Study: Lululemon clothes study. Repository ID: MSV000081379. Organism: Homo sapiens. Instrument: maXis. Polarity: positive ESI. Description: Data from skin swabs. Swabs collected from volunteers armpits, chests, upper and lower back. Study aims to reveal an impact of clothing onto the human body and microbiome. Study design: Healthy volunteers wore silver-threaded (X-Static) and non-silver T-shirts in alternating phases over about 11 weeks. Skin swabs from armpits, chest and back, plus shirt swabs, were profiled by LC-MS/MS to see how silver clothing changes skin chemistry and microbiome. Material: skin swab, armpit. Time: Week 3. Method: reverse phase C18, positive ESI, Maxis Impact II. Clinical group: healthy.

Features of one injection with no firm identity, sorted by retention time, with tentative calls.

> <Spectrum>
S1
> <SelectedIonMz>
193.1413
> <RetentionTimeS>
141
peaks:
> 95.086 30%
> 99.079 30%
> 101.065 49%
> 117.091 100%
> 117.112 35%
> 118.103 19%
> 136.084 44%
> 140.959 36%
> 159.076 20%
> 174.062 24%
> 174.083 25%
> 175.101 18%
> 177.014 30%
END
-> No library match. No formula scored well. Low-mass fragments fit 117.112 C4H13N4+.

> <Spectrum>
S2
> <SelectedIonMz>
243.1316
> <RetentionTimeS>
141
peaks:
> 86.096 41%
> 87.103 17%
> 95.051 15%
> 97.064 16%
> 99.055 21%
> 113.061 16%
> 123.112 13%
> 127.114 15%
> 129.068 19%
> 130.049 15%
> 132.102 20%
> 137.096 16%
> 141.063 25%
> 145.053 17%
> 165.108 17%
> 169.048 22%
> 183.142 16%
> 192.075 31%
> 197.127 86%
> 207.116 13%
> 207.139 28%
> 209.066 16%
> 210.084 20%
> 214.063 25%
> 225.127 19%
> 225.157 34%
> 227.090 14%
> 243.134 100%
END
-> The ion is C11H19N2O4+. A better scan would help confirm this.

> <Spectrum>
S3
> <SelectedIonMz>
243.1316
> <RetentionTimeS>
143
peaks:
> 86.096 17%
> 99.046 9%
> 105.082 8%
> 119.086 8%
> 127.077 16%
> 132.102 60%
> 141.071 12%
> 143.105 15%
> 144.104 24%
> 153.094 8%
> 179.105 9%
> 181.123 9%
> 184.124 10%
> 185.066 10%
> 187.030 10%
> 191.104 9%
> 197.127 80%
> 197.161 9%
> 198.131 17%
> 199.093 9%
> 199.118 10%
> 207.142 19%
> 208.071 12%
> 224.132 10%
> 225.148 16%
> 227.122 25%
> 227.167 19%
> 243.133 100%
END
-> Ion C11H19N2O4+, likely [M+H]+ of C11H18N2O4; structure open. Likely class: Carboxylic acids and derivatives. A better scan would help confirm this.
Possible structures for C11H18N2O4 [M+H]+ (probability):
  Pyroglutamylleucine, CC(C)CC(NC(=O)C1CCC(=O)N1)C(=O)O 0.33
  PyroglutamylIsoleucine, CCC(C)C(NC(=O)C1CCC(=O)N1)C(=O)O 0.08
  not listed 0.59
Peak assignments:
  86.096: C5H12N+
  119.086: C9H11+
  127.077: C7H11O2+
  132.102: C6H14NO2+
  143.105: C8H15O2+
  144.104: C7H14NO2+ (loss of C4H5NO2)
  191.104: C7H15N2O4+ (loss of C4H4)
  197.127: C10H17N2O2+ (loss of CH2O2)
  243.133: C11H19N2O4+ precursor

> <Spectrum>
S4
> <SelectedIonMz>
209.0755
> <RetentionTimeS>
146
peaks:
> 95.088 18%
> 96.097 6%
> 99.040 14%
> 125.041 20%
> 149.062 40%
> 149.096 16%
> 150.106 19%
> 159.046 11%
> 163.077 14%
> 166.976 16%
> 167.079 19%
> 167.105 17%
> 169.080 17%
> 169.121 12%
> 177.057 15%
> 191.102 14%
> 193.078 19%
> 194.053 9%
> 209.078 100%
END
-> Best ion formula, uncertain: C9H14NaO4+. A better scan would help confirm this. Much of the strong signal is not assigned to this ion.

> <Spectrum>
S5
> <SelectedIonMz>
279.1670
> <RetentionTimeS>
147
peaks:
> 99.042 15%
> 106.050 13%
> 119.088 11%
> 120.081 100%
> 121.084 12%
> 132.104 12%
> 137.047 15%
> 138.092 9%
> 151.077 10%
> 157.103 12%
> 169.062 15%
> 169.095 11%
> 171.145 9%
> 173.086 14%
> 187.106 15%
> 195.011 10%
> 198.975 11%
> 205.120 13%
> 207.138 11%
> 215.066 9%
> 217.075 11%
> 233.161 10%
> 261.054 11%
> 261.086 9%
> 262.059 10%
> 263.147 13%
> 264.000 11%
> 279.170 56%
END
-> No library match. Tentative formulas, best first: C15H23N2O3+ (score 0.55, explains 55%). If right, neutral C15H22N2O3, [M+H]+. Assuming C15H23N2O3+: fragment formulas: 207.138 C13H19O2+, 205.120 C13H17O2+, 187.106 C8H15N2O3+, 169.095 C8H13N2O2+, 169.062 C7H9N2O3+, 157.103 C12H13+, 151.077 C9H11O2+, 138.092 C8H12NO+, 132.104 C6H14NO2+, 120.081 C8H10N+, 106.050 C3H8NO3+.

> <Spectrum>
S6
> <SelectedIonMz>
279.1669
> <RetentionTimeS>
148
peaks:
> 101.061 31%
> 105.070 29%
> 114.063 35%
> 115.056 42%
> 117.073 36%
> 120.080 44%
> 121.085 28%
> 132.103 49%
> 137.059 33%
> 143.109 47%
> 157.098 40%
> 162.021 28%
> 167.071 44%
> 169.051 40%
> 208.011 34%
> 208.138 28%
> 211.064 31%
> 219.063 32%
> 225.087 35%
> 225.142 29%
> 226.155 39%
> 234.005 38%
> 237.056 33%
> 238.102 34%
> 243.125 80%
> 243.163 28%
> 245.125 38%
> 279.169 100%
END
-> Best ion formula, uncertain: C15H23N2O3+. A better scan would help confirm this.

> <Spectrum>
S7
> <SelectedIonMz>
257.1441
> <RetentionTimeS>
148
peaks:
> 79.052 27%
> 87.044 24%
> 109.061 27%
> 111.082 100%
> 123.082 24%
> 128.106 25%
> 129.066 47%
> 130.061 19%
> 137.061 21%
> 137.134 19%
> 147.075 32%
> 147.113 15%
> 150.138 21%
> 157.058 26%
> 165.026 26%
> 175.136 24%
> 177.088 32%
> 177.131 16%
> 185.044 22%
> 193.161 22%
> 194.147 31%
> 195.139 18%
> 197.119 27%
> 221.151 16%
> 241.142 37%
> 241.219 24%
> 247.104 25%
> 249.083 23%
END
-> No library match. No formula scored well. Low-mass fragments fit 137.134 C10H17+, 87.044 C4H7O2+.

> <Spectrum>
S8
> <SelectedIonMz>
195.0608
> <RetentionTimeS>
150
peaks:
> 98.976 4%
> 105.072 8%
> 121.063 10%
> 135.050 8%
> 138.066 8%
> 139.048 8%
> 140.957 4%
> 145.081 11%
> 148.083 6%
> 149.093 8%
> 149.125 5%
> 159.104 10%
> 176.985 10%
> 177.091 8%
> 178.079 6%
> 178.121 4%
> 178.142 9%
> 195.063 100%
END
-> Best ion formula, uncertain: C8H12NaO4+. This ion alone may not settle the call.

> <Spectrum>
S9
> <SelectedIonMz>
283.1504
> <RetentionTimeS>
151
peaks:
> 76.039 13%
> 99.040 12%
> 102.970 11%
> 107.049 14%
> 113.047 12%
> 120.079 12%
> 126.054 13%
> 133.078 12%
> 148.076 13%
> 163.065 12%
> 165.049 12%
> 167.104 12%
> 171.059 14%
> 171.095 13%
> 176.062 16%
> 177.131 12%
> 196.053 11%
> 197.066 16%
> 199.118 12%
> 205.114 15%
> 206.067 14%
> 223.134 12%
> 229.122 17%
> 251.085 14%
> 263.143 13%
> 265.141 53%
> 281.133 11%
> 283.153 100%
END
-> Best ion formula, uncertain: C15H23O5+. A better scan would help confirm this. Much of the strong signal is not assigned to this ion.

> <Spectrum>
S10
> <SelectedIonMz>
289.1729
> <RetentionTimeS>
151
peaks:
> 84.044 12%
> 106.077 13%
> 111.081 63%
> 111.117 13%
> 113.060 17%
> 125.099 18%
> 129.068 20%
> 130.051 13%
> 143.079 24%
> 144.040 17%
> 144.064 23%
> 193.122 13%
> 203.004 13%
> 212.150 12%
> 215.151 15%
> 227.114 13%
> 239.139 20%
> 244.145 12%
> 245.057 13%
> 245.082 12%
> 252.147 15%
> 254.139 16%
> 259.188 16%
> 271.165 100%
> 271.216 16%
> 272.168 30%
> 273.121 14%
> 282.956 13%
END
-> Best ion formula, uncertain: C13H25N2O5+. A better scan would help confirm this.
Peak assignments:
  84.044: C4H6NO+
  111.081: C7H11O+
  111.117: C8H15+
  113.060: C6H9O2+
  129.068: C10H9+
  130.051: C5H8NO3+
  144.064: C6H10NO3+
  193.122: C12H17O2+ (loss of CH8N2O3)
  239.139: C12H19N2O3+ (loss of CH6O2)
  254.139: C13H20NO4+ (loss of H2O + NH3)
  271.165: C13H23N2O4+ (loss of H2O)

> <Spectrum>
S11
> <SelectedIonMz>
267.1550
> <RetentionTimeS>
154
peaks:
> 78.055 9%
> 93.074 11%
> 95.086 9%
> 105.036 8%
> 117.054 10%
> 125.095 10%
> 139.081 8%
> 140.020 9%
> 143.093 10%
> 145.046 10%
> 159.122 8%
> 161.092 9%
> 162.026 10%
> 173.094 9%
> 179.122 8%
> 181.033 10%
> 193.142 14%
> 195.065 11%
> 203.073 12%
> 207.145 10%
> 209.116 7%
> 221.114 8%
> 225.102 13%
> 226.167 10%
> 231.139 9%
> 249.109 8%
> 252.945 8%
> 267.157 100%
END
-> Best ion formula, uncertain: C13H24NaO4+. A better scan would help confirm this.

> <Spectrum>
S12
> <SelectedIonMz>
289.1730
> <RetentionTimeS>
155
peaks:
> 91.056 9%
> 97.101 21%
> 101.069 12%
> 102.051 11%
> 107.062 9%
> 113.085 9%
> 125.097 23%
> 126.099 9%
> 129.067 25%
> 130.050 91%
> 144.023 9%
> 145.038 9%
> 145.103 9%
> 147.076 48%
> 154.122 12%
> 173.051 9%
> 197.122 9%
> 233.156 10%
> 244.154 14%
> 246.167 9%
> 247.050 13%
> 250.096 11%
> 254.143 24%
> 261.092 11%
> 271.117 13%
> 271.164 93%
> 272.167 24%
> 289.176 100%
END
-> Ion C13H25N2O5+, likely [M+H]+ of C13H24N2O5; structure open. A better scan would help confirm this.
Possible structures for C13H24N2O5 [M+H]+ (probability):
  5-amino-2-(3-hydroxyoctanoylamino)-5-oxopentanoic acid, CCCCCC(O)CC(=O)NC(CCC(N)=O)C(=O)O (in silico) 0.14
  CCCCC(C)(O)CC(=O)NC(CCC(N)=O)C(=O)O 0.05
  not listed 0.81
Peak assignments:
  91.056: C7H7+
  97.101: C7H13+
  107.062: C6H7N2+
  125.097: C8H13O+
  129.067: C5H9N2O2+
  130.050: C5H8NO3+
  145.038: C8H5N2O+
  145.103: C11H13+
  147.076: C5H11N2O3+
  154.122: C9H16NO+
  244.154: C12H22NO4+ (loss of CH3NO)
  271.164: C13H23N2O4+ (loss of H2O)
  289.176: C13H25N2O5+ precursor

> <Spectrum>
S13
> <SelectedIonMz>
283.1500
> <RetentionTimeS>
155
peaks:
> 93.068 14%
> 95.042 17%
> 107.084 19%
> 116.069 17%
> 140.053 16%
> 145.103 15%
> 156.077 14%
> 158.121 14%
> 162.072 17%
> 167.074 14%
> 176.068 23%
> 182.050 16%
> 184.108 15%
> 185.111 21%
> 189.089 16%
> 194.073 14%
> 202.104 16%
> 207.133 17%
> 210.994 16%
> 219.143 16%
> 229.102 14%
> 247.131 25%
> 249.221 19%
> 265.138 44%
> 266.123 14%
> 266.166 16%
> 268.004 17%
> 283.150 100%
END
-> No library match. No formula scored well. Losses from the precursor: NH3 to 266.123, H2O to 265.138, 2 H2O to 247.131. Low-mass fragments fit 116.069 C5H10NO2+.

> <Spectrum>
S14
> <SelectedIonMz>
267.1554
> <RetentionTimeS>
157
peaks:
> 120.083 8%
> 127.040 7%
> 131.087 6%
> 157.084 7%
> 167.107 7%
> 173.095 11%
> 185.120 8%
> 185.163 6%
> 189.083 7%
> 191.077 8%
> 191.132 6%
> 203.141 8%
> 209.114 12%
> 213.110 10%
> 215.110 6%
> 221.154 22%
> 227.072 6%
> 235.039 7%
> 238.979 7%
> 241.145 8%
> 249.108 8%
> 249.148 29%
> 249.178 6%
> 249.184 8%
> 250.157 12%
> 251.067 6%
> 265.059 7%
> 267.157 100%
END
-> Best ion formula, uncertain: C15H23O4+. A better scan would help confirm this.

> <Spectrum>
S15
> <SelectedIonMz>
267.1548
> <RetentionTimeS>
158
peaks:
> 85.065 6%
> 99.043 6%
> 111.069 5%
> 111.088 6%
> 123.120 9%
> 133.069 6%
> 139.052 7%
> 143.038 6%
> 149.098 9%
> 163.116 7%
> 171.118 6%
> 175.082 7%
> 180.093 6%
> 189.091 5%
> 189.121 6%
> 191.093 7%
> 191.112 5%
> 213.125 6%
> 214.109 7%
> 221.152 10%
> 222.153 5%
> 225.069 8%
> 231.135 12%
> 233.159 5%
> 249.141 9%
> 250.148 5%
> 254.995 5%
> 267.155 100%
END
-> Best ion formula, uncertain: C13H24NaO4+. A better scan would help confirm this.

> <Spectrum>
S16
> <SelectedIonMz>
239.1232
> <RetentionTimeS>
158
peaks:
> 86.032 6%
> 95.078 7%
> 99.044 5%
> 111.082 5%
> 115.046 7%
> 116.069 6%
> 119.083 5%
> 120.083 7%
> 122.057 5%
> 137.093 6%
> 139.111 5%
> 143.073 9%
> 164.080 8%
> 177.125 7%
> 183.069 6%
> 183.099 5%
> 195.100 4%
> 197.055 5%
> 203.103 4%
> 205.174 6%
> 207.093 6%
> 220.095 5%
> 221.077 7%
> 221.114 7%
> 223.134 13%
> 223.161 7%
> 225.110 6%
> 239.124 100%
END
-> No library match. No formula scored well. Losses from the precursor: H2O to 221.114, 2 H2O to 203.103. Low-mass fragments fit 116.069 C5H10NO2+.

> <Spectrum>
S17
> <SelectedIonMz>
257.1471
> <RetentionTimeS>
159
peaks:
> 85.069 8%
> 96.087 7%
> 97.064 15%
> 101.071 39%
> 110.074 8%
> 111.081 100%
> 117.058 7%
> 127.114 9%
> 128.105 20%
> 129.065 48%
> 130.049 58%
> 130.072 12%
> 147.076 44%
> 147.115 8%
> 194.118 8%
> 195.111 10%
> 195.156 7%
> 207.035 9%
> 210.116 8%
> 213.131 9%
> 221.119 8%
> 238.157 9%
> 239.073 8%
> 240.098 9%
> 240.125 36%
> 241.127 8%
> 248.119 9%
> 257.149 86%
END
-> Best ion formula, uncertain: C12H21N2O4+. Likely class: Carboxylic acids and derivatives.
Peak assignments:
  97.064: C6H9O+
  101.071: C4H9N2O+
  111.081: C7H11O+
  129.065: C5H9N2O2+
  130.049: C5H8NO3+
  147.076: C5H11N2O3+
  147.115: C11H15+
  194.118: C11H16NO2+ (loss of CH5NO2)
  195.111: C10H15N2O2+ (loss of C2H6O2)
  240.125: C12H18NO4+ (loss of NH3)
  257.149: C12H21N2O4+ precursor

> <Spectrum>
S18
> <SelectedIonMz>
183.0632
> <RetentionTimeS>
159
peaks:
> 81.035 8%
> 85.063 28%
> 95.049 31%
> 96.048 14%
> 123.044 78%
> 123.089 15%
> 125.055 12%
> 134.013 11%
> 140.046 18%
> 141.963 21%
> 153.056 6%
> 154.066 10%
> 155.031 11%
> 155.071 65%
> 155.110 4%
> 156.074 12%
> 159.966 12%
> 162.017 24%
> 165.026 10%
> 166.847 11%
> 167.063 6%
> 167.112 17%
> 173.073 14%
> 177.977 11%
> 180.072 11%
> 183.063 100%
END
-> Best ion formula, uncertain: C9H11O4+.
Possible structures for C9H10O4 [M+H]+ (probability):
  Syringaldehyde, COc1cc(C=O)cc(OC)c1O 0.35
  not listed 0.65
Peak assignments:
  81.035: C5H5O+
  85.063: C5H9O+ (loss of C4H2O3)
  95.049: C6H7O+ (loss of C3H4O3)
  123.044: C7H7O2+ (loss of C2H4O2)
  153.056: C8H9O3+ (loss of CH2O)
  155.071: C8H11O3+ (loss of CO)

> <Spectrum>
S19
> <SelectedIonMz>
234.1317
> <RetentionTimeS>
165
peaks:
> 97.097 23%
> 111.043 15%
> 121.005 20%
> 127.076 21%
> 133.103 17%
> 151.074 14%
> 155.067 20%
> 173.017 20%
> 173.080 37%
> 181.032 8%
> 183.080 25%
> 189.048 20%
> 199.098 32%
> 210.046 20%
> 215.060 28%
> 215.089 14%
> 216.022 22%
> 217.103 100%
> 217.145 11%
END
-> The ion is C10H20NO5+.
